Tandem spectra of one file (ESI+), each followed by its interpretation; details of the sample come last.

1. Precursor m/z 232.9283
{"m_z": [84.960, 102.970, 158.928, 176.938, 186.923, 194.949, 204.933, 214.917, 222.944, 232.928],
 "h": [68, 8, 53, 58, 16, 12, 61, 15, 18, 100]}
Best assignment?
Reads as inorganic or metal-containing ion. Observed at 0.6 min.

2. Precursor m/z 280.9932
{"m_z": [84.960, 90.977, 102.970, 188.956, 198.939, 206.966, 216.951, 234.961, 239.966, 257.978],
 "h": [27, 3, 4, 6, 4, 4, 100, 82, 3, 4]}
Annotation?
Reads as inorganic or metal-containing ion. Observed at 0.6 min.

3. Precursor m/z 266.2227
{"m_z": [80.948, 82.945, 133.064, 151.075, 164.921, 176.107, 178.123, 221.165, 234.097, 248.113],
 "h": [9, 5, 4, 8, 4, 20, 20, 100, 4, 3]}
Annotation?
Likely 2,4,6-Tris(dimethylaminomethyl)phenol, CN(C)Cc1cc(CN(C)C)c(O)c(CN(C)C)c1 (C15H27N3O, [M+H]+). Observed at 0.6 min.
Candidates for C15H27N3O [M+H]+, with the chance of each: 2,4,6-Tris(dimethylaminomethyl)phenol, CN(C)Cc1cc(CN(C)C)c(O)c(CN(C)C)c1: 87%; CNCCc1cc(CN(C)C)cc(CN(C)C)c1O: 3%; other: 10%
Peak formulas, by exact mass: 178.123 C11H16NO+ (loss of C4H12N2); 221.165 C13H21N2O+ (loss of C2H7N)

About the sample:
Source given for the study: environmental samples
Acquired on: Q Exactive
Preparation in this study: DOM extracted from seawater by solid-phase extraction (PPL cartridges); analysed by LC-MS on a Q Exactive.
Method: Q Exactive LC-MS
Setting: coral reef
Extract: solid-phase extraction (PPL)
Material: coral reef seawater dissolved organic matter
Title: DOM - Curacao Coral Reef
